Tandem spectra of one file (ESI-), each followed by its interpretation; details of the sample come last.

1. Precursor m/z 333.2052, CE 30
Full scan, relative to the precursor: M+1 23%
41.005 35
43.019 46 C2H3O-
45.036 35 C2H5O-
59.013 36 C2H3O2-
69.036 41 C4H5O-
83.050 52 C5H7O-
97.032 61
117.021 33 C4H5O4-
125.057 29
125.098 46 C8H13O-
133.106 42
134.075 48
135.080 51 C9H11O- (loss of C11H18O3)
139.113 49 C9H15O- (loss of C11H14O3)
145.014 28
147.081 100 C10H11O- (loss of C10H18O3)
147.117 31 C11H15- (loss of C9H14O4)
151.079 38
155.071 48 C8H11O3- (loss of C12H18O)
161.096 59 C11H13O- (loss of C9H16O3)
164.052 46
169.084 47
188.121 28
205.123 44 C13H17O2- (loss of C7H12O2)
206.124 30
224.104 31
271.201 42
315.157 82
Assignment: Ion formula probably C20H29O4-. (p = 0.84). Eluted at 1.2 min.

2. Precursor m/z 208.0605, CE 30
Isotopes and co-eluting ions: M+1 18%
40.021 6
41.998 9 CNO- (loss of C9H10O3)
52.022 5
59.012 9 C2H3O2- (loss of C8H7NO2)
65.999 100 C3NO- (loss of C7H10O3)
66.037 19 C4H4N- (loss of C6H6O4)
68.998 11 C3HO2- (loss of C7H9NO2)
69.034 2
79.958 29
90.010 4
94.030 15 C5H4NO- (loss of C5H6O3)
111.042 12
113.026 6 C5H5O3- (loss of C5H5NO)
120.080 8
122.060 3
136.041 63 C7H6NO2- (loss of C3H4O2)
141.054 5 C7H9O3- (loss of C3HNO)
148.037 21
151.021 5
Assignment: Ion formula probably C10H10NO4-. (p = 0.73). Eluted at 1.2 min.

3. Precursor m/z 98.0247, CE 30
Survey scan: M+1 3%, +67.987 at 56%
52.021 100 C3H2N- (loss of CH2O2)
54.037 69 C3H4N- (loss of CO2)
66.001 25
Assignment: Composition C4H4NO2-; not identified further. (p = 0.99). Eluted at 1.2 min.

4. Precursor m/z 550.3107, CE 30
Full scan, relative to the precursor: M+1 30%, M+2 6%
78.958 2 O3P-
152.995 2 C3H6O5P-
403.255 4
421.272 16 C21H42O6P- (loss of C5H7NO3)
435.289 1 C22H44O6P- (loss of C4H5NO3)
548.557 1
550.315 100 C26H49NO9P- precursor
Assignment: Tentatively the lipid PS O-20:1 (C26H50NO9P, [M-H]-). (p = 0.50). Eluted at 1.2 min.

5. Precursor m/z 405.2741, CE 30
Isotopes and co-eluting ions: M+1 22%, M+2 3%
78.958 3 O3P-
162.019 1
216.084 1
221.043 1
235.052 1
405.277 100 C21H42O5P- precursor
Assignment: Ion formula probably C21H42O5P-. A better scan would help confirm this. (p = 0.76). Eluted at 1.2 min.

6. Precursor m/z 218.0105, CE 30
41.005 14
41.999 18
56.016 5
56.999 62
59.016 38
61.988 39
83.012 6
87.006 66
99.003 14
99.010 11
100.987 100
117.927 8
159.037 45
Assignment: Fragments with one fitting formula: 99.010 C4H3O3-, 59.016 C2H3O2-, 41.005 C2HO-. The spectrum may be mixed. Eluted at 1.1 min.

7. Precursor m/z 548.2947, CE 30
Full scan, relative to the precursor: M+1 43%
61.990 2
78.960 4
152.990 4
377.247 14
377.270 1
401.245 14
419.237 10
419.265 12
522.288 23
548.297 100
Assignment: Formula candidates: C26H47NO9P- (100% of fragment height). Eluted at 1.2 min.

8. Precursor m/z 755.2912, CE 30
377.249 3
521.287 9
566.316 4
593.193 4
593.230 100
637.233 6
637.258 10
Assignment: Formula candidates: C32H51O20- (100% of fragment height). The spectrum may be mixed. Eluted at 1.2 min.

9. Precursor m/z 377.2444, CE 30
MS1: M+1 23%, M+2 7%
78.959 10 O3P-
134.986 1 C3H4O4P-
377.245 100 C19H38O5P- precursor
Assignment: C19H38O5P-; most likely C19H39O5P as [M-H]-. No structure assigned. (p = 0.97). Eluted at 1.2 min.
Candidates for C19H39O5P [M-H]-, with the chance of each: CCCCCCCCCCCCCCCCOCC1COP(=O)(O)O1, p=12%; none of these, p=88%

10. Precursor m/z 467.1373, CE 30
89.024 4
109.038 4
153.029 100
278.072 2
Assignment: Formula candidates: C23H23N4O5S- (100% of fragment height). Eluted at 1.2 min.

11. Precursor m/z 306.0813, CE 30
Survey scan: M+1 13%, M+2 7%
43.019 22 C2H3O-
45.035 100 C2H5O-
89.024 85 C3H5O3-
97.028 3
116.928 3
117.019 40 C4H5O4- (loss of C7H11NO5)
143.033 12 C6H7O4- (loss of C5H9NO5)
161.043 12
Assignment: Ion formula probably C11H16NO9-. (p = 0.50). Eluted at 1.2 min.

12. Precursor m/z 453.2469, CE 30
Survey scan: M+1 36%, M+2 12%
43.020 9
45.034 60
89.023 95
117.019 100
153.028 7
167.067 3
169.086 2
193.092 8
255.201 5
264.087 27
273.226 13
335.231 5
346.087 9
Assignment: Fragments with one fitting formula: 89.023 C3H5O3-, 45.034 C2H5O-, 43.020 C2H3O-. Eluted at 1.1 min.

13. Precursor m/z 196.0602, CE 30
40.020 70 C2H2N- (loss of C7H8O4)
41.005 27 C2HO- (loss of C7H9NO3)
59.016 45
66.001 21
67.018 83 C4H3O- (loss of C5H7NO3)
69.034 67 C4H5O- (loss of C5H5NO3)
71.015 25 C3H3O2- (loss of C6H7NO2)
78.036 34 C5H4N- (loss of C4H6O4)
80.049 30 C5H6N- (loss of C4H4O4)
85.024 47
96.958 8
97.026 100
106.027 26
108.018 26
122.029 14
125.027 28
148.039 93 C8H6NO2- (loss of CH4O2)
Assignment: C9H10NO4-; most likely C9H11NO4 as [M-H]-. No structure assigned. A better scan would help confirm this. (p = 0.82). Eluted at 1.2 min.

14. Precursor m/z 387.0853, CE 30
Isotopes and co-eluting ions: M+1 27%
59.014 6 C2H3O2-
65.003 6 C4HO-
72.990 6
72.995 2
79.956 5
83.014 2
89.026 12 C3H5O3-
96.960 42 HO4S-
98.005 10
101.021 5
112.014 11
113.019 8 C4H5N2S-
117.021 5 C4H5O4-
122.022 26
124.040 8 C6H6NO2-
130.031 3
146.024 12
154.045 6
156.068 6
158.030 16 C2H8NO7-
175.007 100 C6H7O4S-
176.982 17 C9H5S2-
180.027 46
201.059 4
218.043 37
226.073 6
Assignment: Ion formula probably C12H23N2O8S2-. Another ion of the same compound would help confirm this. (p = 0.69). Eluted at 1.2 min.

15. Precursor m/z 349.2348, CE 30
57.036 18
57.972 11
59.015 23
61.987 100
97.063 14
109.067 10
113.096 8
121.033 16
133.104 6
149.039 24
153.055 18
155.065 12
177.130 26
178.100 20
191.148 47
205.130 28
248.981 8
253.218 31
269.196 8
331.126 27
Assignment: Ion formula probably C19H34NaO4-. Another ion of the same compound would help confirm this. Some main peaks are unassigned, so the spectrum may be mixed. The spectrum may be mixed. Eluted at 1.2 min.

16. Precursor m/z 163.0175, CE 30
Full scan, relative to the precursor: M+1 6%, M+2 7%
79.958 42
80.965 100 HO3S- (loss of C4H6N2)
136.006 39 C3H6NO3S- (loss of HCN)
Assignment: C4H7N2O3S-; most likely C4H8N2O3S as [M-H]-. No structure assigned. (p = 1.00). Eluted at 1.2 min.
Candidates for C4H8N2O3S [M-H]-, with the chance of each: 2-(cyanomethylamino)ethanesulfonic acid, N#CCNCCS(=O)(=O)O, p=24%; N#CC(N)CCS(=O)(=O)O (in silico), p=4%; none of these, p=72%

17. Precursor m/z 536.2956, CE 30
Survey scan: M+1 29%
78.959 2 O3P-
152.994 4 C3H6O5P-
156.064 2 C7H10NO3-
239.238 1
375.229 5 C19H36O5P- (loss of C6H11NO4)
393.239 18 C19H38O6P- (loss of C6H9NO3)
421.272 1 C21H42O6P- (loss of C4H5NO3)
536.297 100 C25H47NO9P- precursor
Assignment: C25H47NO9P-; most likely C25H48NO9P as [M-H]-. No structure assigned. (p = 0.85). Eluted at 1.2 min.

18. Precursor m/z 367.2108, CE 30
43.019 16 C2H3O-
59.015 13 C2H3O2-
66.002 12
67.055 16 C5H7-
84.020 24
85.028 19 C4H5O2-
87.009 46 C3H3O3-
95.054 9
97.029 30 C5H5O2-
107.052 11
108.008 11
109.067 14 C7H9O-
112.039 23
118.940 12
121.027 7
125.060 22 C7H9O2-
126.060 7
129.019 50 C5H5O4-
137.061 100 C8H9O2-
139.072 8
150.023 8
161.090 8
169.047 63
175.111 7 C12H15O- (loss of C8H16O5)
186.966 12
227.027 23
349.253 37
367.209 13 C20H31O6- precursor
Assignment: Ion formula probably C20H31O6-. (p = 0.60) The spectrum may be mixed. Eluted at 1.1 min.

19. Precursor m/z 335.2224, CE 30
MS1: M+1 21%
43.019 32 C2H3O-
59.014 27 C2H3O2-
69.033 37 C4H5O-
84.022 40
95.052 16
97.027 29
121.064 14 C8H9O-
123.082 29 C8H11O-
125.097 99 C8H13O-
127.075 22 C7H11O2-
134.075 55
135.080 28 C9H11O-
137.061 27 C8H9O2- (loss of C12H22O2)
139.073 16
141.093 20 C8H13O2- (loss of C12H18O2)
147.079 100
151.073 21
151.112 17 C10H15O- (loss of C10H16O3)
155.072 25 C8H11O3- (loss of C12H20O)
165.129 17 C11H17O- (loss of C9H14O3)
169.087 50 C9H13O3- (loss of C11H18O)
177.125 16
179.107 18 C11H15O2- (loss of C9H16O2)
179.144 31 C12H19O- (loss of C8H12O3)
191.145 15 C13H19O- (loss of C7H12O3)
219.176 21 C15H23O- (loss of C5H8O3)
255.207 57
273.222 42 C19H29O- (loss of CH2O3)
Assignment: Composition C20H31O4-; not identified further. (p = 1.00). Eluted at 1.1 min.

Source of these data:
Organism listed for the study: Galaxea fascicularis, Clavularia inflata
Mass spectrometer: ABI Sciex 6600 TripleTOF
Time: 72 h
Material: whole coral holobiont
Method: HILIC, negative mode
Treatment: control (27 °C)
Study: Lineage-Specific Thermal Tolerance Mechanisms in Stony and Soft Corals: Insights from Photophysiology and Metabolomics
